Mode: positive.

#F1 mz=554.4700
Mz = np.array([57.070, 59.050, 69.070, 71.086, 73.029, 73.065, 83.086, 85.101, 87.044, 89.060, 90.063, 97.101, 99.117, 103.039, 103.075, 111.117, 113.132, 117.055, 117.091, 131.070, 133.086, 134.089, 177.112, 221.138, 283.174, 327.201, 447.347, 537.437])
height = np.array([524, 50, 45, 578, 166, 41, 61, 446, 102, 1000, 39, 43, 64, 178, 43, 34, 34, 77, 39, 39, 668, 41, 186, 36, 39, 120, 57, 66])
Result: By mass alone: 117.055 C5H9O3+, 103.039 C4H7O3+, 99.117 C7H15+, 89.060 C4H9O2+, 87.044 C4H7O2+, 85.101 C6H13+, 83.086 C6H11+, 73.029 C3H5O2+, 71.086 C5H11+, 57.070 C4H9+. Possible markers: 89.060 (polyethylene glycol unit). Observed at 296 s.

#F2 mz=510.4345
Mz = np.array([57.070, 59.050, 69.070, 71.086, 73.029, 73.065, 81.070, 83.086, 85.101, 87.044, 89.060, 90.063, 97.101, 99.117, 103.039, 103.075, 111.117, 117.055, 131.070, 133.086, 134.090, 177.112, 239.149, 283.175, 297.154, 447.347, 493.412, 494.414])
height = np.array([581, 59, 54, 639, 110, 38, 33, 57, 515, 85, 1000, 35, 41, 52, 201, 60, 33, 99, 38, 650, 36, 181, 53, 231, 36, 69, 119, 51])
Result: Tentatively CCCCCCCCCCCCCCCOCCOCCOCCOCCOCCOCCO or a related isomer (C27H56O7, [M+NH4]+). Likely class: Organooxygen compounds. (p = 0.52). Observed at 297 s.
Assigned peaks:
  m/z 493.412 C27H57O7+ loss of NH3
  m/z 283.175 C12H27O7+
  m/z 239.149 C10H23O6+
  m/z 117.055 C5H9O3+
  m/z 103.075 C5H11O2+
  m/z 103.039 C4H7O3+
  m/z 99.117 C7H15+
  m/z 97.101 C7H13+
  m/z 87.044 C4H7O2+
  m/z 85.101 C6H13+
  m/z 83.086 C6H11+
  m/z 73.029 C3H5O2+
  m/z 71.086 C5H11+
  m/z 69.070 C5H9+
  m/z 59.050 C3H7O+
  m/z 57.070 C4H9+
Chance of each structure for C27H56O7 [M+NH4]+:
  CCCCCCCCCCCCCCCOCCOCCOCCOCCOCCOCCO 36%
  CCCCCCCCCCCCOCCOCCOCCOCCOCCOCCOC(C)C 5%
  not listed 59%

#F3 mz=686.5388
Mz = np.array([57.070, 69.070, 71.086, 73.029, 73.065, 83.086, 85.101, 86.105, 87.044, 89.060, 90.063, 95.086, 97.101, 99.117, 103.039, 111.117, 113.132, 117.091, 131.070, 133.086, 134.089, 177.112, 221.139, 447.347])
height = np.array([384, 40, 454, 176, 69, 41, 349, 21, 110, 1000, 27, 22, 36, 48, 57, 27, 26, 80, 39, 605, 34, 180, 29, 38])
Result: Tentatively CCCCCCCCCCCCCCCOCCOCCOCCOCCOCCOCCOCCOCCOCCOCCO or a related isomer (C35H72O11, [M+NH4]+). (p = 0.53). Observed at 295 s.
Assigned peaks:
  m/z 177.112 C8H17O4+
  m/z 133.086 C6H13O3+
  m/z 117.091 C6H13O2+
  m/z 103.039 C4H7O3+
  m/z 99.117 C7H15+
  m/z 89.060 C4H9O2+
  m/z 87.044 C4H7O2+
  m/z 85.101 C6H13+
  m/z 83.086 C6H11+
  m/z 73.065 C4H9O+
  m/z 73.029 C3H5O2+
  m/z 71.086 C5H11+
  m/z 69.070 C5H9+
  m/z 57.070 C4H9+
Chance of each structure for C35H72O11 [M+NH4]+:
  CCCCCCCCCCCCCCCOCCOCCOCCOCCOCCOCCOCCOCCOCCOCCO 40%
  not listed 60%

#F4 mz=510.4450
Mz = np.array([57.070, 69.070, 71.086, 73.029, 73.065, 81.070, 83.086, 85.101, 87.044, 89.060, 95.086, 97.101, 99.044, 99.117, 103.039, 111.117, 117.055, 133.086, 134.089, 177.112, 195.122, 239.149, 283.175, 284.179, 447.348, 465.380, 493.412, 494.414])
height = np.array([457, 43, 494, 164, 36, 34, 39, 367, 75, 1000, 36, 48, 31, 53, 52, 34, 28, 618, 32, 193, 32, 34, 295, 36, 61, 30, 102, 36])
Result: By mass alone: 103.039 C4H7O3+, 99.117 C7H15+, 89.060 C4H9O2+, 87.044 C4H7O2+, 85.101 C6H13+, 73.029 C3H5O2+, 71.086 C5H11+, 57.070 C4H9+. Possible markers: 89.060 (polyethylene glycol unit). Observed at 301 s.

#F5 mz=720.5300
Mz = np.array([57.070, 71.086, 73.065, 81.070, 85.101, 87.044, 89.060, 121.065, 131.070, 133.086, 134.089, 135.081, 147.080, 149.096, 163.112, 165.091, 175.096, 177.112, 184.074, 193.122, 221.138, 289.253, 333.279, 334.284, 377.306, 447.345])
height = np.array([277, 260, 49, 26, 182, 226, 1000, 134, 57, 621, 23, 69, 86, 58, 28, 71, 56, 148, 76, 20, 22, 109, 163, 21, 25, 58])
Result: Best ion formula, uncertain: C38H74NO11+. (p = 0.55). Observed at 300 s.
Assigned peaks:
  m/z 333.279 C22H37O2+
  m/z 289.253 C20H33O+
  m/z 175.096 C8H15O4+
  m/z 165.091 C10H13O2+
  m/z 149.096 C10H13O+
  m/z 147.080 C10H11O+
  m/z 135.081 C9H11O+
  m/z 131.070 C6H11O3+
  m/z 121.065 C8H9O+
  m/z 87.044 C4H7O2+
  m/z 85.101 C6H13+
  m/z 73.065 C4H9O+
  m/z 71.086 C5H11+
  m/z 57.070 C4H9+
Chance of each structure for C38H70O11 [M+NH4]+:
  CCCCCCCCCCCCc1ccc(OCCOCCOCCOCCOCCOCCOCCOCCOCCOCCO)cc1 (in silico) 22%
  not listed 78%

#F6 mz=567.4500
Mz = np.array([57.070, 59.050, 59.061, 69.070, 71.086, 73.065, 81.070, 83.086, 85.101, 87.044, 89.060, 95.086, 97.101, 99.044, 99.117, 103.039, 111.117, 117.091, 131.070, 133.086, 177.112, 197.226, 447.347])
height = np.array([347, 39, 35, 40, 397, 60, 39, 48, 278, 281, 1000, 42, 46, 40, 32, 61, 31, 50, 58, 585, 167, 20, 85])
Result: By mass alone: 103.039 C4H7O3+, 89.060 C4H9O2+, 87.044 C4H7O2+, 85.101 C6H13+, 71.086 C5H11+, 57.070 C4H9+. Possible markers: 89.060 (polyethylene glycol unit). Observed at 297 s.

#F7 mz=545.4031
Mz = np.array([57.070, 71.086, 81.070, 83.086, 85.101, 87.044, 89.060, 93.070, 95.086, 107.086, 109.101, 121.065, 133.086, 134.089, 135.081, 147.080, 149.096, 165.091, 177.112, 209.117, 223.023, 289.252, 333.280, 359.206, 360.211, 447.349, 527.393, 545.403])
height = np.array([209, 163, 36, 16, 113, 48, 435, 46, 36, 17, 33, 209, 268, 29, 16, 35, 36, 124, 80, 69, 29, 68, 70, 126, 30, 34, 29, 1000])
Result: Formula candidates: C30H57O8+ (score 0.79, explains 96%). If right, neutral C30H56O8, [M+H]+. Assuming C30H57O8+: fragment formulas: 527.393 C30H55O7+, 447.349 C28H47O4+, 359.206 C18H31O7+, 289.252 C20H33O+, 209.117 C12H17O3+, 165.091 C10H13O2+, 149.096 C10H13O+, 147.080 C10H11O+, 121.065 C8H9O+, 109.101 C8H13+, 95.086 C7H11+, 93.070 C7H9+, 87.044 C4H7O2+, 85.101 C6H13+, 81.070 C6H9+, 71.086 C5H11+, 57.070 C4H9+. Observed at 298 s.

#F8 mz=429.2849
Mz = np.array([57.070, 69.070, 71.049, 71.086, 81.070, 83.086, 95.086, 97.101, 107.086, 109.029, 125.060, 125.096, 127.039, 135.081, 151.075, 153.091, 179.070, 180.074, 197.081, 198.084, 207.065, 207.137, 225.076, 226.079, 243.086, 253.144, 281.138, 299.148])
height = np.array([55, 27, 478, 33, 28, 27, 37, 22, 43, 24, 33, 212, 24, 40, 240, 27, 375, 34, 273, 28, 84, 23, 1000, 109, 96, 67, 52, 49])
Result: C23H41O7+; most likely C23H40O7 as [M+H]+. No structure assigned. (p = 0.89). Observed at 296 s.
Assigned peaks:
  m/z 299.148 C15H23O6+
  m/z 253.144 C14H21O4+
  m/z 243.086 C11H15O6+
  m/z 225.076 C11H13O5+
  m/z 207.065 C11H11O4+
  m/z 197.081 C10H13O4+
  m/z 179.070 C10H11O3+
  m/z 151.075 C9H11O2+
  m/z 135.081 C9H11O+
  m/z 125.096 C8H13O+
  m/z 107.086 C8H11+
  m/z 71.049 C4H7O+
  m/z 57.070 C4H9+

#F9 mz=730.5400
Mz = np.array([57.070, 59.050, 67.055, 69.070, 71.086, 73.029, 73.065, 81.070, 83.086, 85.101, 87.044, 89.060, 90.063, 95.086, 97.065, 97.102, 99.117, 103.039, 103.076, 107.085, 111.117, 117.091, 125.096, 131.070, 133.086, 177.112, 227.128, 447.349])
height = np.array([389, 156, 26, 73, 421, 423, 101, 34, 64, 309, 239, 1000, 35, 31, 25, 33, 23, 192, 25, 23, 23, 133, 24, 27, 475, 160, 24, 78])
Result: Best ion formula, uncertain: C40H77NO8P+. This scan alone may not settle the call. (p = 0.51). Observed at 301 s.
Assigned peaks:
  m/z 447.349 C28H47O4+
  m/z 117.091 C6H13O2+
  m/z 103.039 C4H7O3+
  m/z 87.044 C4H7O2+
  m/z 85.101 C6H13+
  m/z 83.086 C6H11+
  m/z 73.065 C4H9O+
  m/z 73.029 C3H5O2+
  m/z 71.086 C5H11+
  m/z 69.070 C5H9+
  m/z 59.050 C3H7O+
  m/z 57.070 C4H9+

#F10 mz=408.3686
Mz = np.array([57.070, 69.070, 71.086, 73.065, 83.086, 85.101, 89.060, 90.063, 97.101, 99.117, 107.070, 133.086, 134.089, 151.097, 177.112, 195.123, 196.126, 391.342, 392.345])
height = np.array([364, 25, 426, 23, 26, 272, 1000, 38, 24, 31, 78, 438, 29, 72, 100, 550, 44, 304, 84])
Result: Tentatively 2-[2-[2-(2-tetradecoxyethoxy)ethoxy]ethoxy]ethanol, CCCCCCCCCCCCCCOCCOCCOCCOCCO or a related isomer (C22H46O5, [M+NH4]+). Likely class: Organooxygen compounds. (p = 0.69). Observed at 299 s.
Assigned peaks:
  m/z 391.342 C22H47O5+ loss of NH3
  m/z 195.123 C8H19O5+
  m/z 151.097 C6H15O4+
  m/z 107.070 C4H11O3+
  m/z 85.101 C6H13+
  m/z 71.086 C5H11+
  m/z 57.070 C4H9+
Chance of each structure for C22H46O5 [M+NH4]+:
  2-[2-[2-(2-tetradecoxyethoxy)ethoxy]ethoxy]ethanol, CCCCCCCCCCCCCCOCCOCCOCCOCCO 69%
  not listed 31%

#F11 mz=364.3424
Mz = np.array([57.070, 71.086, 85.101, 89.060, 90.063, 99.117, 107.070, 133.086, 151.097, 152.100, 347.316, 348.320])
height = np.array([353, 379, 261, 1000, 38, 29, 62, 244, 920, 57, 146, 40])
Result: Likely 2-[2-(2-tetradecoxyethoxy)ethoxy]ethanol, CCCCCCCCCCCCCCOCCOCCOCCO or a close isomer (C20H42O4, [M+NH4]+). (p = 0.70). Observed at 301 s.
Assigned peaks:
  m/z 347.316 C20H43O4+ loss of NH3
  m/z 151.097 C6H15O4+
  m/z 107.070 C4H11O3+
  m/z 85.101 C6H13+
  m/z 71.086 C5H11+
  m/z 57.070 C4H9+
Chance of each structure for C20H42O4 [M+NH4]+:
  2-[2-(2-tetradecoxyethoxy)ethoxy]ethanol, CCCCCCCCCCCCCCOCCOCCOCCO 70%
  not listed 30%

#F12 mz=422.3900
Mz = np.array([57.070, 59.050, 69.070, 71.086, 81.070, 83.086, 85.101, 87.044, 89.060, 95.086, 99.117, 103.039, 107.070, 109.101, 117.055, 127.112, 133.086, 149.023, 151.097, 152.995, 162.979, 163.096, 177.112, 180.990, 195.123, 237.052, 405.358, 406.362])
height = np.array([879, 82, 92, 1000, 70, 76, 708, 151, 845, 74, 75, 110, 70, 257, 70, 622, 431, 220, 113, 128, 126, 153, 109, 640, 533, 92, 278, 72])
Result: By mass alone: 117.055 C5H9O3+, 109.101 C8H13+, 107.070 C4H11O3+, 103.039 C4H7O3+, 99.117 C7H15+, 95.086 C7H11+, 89.060 C4H9O2+, 87.044 C4H7O2+, 85.101 C6H13+, 83.086 C6H11+, 81.070 C6H9+, 71.086 C5H11+, 69.070 C5H9+, 59.050 C3H7O+, 57.070 C4H9+. Possible markers: 89.060 (polyethylene glycol unit). Observed at 298 s.

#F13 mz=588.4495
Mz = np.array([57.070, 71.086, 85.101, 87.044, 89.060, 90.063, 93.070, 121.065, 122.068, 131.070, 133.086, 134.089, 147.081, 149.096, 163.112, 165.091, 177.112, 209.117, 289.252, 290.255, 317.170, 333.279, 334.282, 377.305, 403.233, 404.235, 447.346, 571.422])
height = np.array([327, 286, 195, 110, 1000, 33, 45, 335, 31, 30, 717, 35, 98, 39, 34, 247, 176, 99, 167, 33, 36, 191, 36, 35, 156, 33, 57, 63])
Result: Tentatively CCCCCCCCCCCCc1ccc(OCCOCCOCCOCCOCCOCCOCCO)cc1 or a related isomer (C32H58O8, [M+NH4]+). (p = 0.52). Observed at 300 s.
Assigned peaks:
  m/z 571.422 C32H59O8+ loss of NH3
  m/z 403.233 C20H35O8+
  m/z 289.252 C20H33O+
  m/z 209.117 C12H17O3+
  m/z 165.091 C10H13O2+
  m/z 147.081 C10H11O+
  m/z 121.065 C8H9O+
  m/z 93.070 C7H9+
  m/z 87.044 C4H7O2+
  m/z 85.101 C6H13+
  m/z 71.086 C5H11+
  m/z 57.070 C4H9+
Chance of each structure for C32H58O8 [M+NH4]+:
  CCCCCCCCCCCCc1ccc(OCCOCCOCCOCCOCCOCCOCCO)cc1 9%
  CCCCCCCCCCC(C)c1ccc(OCCOCCOCCOCCOCCOCCOCCO)cc1 (in silico) 3%
  not listed 88%

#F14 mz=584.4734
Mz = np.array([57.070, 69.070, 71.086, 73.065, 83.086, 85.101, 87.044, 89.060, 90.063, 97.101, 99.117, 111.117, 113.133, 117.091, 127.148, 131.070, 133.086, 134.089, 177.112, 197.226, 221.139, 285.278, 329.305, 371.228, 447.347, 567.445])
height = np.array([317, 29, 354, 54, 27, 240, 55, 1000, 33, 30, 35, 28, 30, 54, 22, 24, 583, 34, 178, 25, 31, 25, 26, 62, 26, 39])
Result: Tentatively CCCCCCCCCCCCCCOCCOCCOCCOCCOCCOCCOCCOCCO or a related isomer (C30H62O9, [M+NH4]+). Likely class: Organooxygen compounds. (p = 0.51). Observed at 296 s.
Assigned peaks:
  m/z 371.228 C16H35O9+
  m/z 177.112 C8H17O4+
  m/z 133.086 C6H13O3+
  m/z 117.091 C6H13O2+
  m/z 89.060 C4H9O2+
  m/z 87.044 C4H7O2+
  m/z 85.101 C6H13+
  m/z 73.065 C4H9O+
  m/z 71.086 C5H11+
  m/z 57.070 C4H9+
Chance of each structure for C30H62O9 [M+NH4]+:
  CCCCCCCCCCCCCCOCCOCCOCCOCCOCCOCCOCCOCCO 51%
  not listed 49%

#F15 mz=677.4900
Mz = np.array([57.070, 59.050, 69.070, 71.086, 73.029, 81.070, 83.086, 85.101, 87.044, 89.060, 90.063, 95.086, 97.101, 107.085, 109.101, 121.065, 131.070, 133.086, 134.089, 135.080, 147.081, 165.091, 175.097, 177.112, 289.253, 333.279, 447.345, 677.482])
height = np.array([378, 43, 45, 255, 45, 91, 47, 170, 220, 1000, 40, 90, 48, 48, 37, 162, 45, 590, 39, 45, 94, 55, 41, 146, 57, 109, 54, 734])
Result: By mass alone: 95.086 C7H11+, 89.060 C4H9O2+, 87.044 C4H7O2+, 85.101 C6H13+, 81.070 C6H9+, 71.086 C5H11+, 57.070 C4H9+. Possible markers: 89.060 (polyethylene glycol unit). Observed at 295 s.

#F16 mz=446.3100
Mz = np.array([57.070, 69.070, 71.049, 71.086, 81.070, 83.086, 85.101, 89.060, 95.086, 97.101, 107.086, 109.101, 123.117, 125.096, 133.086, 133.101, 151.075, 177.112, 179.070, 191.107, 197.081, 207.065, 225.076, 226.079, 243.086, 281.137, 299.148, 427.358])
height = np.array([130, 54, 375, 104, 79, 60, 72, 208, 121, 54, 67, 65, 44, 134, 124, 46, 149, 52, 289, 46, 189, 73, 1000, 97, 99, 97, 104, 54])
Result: C23H44NO7+; most likely C23H40O7 as [M+NH4]+. No structure assigned. (p = 0.80). Observed at 296 s.
Assigned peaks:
  m/z 243.086 C11H15O6+
  m/z 225.076 C11H13O5+
  m/z 207.065 C11H11O4+
  m/z 197.081 C10H13O4+
  m/z 191.107 C12H15O2+
  m/z 179.070 C10H11O3+
  m/z 177.112 C8H17O4+
  m/z 151.075 C9H11O2+
  m/z 133.101 C10H13+
  m/z 133.086 C6H13O3+
  m/z 125.096 C8H13O+
  m/z 123.117 C9H15+
  m/z 109.101 C8H13+
  m/z 107.086 C8H11+
  m/z 97.101 C7H13+
  m/z 95.086 C7H11+
  m/z 89.060 C4H9O2+
  m/z 85.101 C6H13+
  m/z 83.086 C6H11+
  m/z 81.070 C6H9+
  m/z 71.086 C5H11+
  m/z 71.049 C4H7O+
  m/z 69.070 C5H9+
  m/z 57.070 C4H9+

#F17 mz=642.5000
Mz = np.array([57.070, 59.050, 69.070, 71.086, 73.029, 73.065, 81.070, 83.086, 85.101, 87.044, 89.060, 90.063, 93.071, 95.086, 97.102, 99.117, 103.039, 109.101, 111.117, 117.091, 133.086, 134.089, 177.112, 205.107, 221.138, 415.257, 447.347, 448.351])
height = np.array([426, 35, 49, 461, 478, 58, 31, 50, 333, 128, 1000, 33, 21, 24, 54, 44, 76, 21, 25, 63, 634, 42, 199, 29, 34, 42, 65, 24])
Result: By mass alone: 103.039 C4H7O3+, 97.102 C7H13+, 89.060 C4H9O2+, 87.044 C4H7O2+, 85.101 C6H13+, 83.086 C6H11+, 73.029 C3H5O2+, 71.086 C5H11+, 57.070 C4H9+. Possible markers: 89.060 (polyethylene glycol unit). Observed at 299 s.

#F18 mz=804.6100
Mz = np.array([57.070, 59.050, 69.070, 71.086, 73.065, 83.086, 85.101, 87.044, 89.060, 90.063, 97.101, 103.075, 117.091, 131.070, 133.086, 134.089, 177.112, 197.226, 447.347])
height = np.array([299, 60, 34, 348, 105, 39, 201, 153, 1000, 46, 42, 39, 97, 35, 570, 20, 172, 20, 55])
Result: Tentatively CCCCCCCCCCCCCCOCCOCCOCCOCCOCCOCCOCCOCCOCCOCCOCCOCCOCCO or a related isomer (C40H82O14, [M+NH4]+). (p = 0.52). Observed at 296 s.
Assigned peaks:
  m/z 177.112 C8H17O4+
  m/z 133.086 C6H13O3+
  m/z 117.091 C6H13O2+
  m/z 97.101 C7H13+
  m/z 89.060 C4H9O2+
  m/z 87.044 C4H7O2+
  m/z 85.101 C6H13+
  m/z 73.065 C4H9O+
  m/z 71.086 C5H11+
  m/z 59.050 C3H7O+
  m/z 57.070 C4H9+
Chance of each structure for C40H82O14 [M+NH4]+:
  CCCCCCCCCCCCCCOCCOCCOCCOCCOCCOCCOCCOCCOCCOCCOCCOCCOCCO 37%
  not listed 63%

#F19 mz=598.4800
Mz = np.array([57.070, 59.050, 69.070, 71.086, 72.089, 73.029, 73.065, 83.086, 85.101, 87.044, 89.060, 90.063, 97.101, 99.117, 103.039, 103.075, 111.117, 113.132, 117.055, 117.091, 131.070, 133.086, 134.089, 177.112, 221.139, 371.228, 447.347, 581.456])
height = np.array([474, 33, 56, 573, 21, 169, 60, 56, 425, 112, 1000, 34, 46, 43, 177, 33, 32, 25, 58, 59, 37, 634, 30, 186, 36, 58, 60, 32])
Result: By mass alone: 117.055 C5H9O3+, 103.039 C4H7O3+, 89.060 C4H9O2+, 87.044 C4H7O2+, 85.101 C6H13+, 83.086 C6H11+, 73.029 C3H5O2+, 71.086 C5H11+, 69.070 C5H9+, 57.070 C4H9+. Possible markers: 89.060 (polyethylene glycol unit). Observed at 295 s.

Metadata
Organism or sample type: Homo sapiens
MS platform: Q Exactive
Time: day 8
Extract: ethanol-water (9:1)
Method: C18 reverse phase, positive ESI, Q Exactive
Material: oral cavity swab
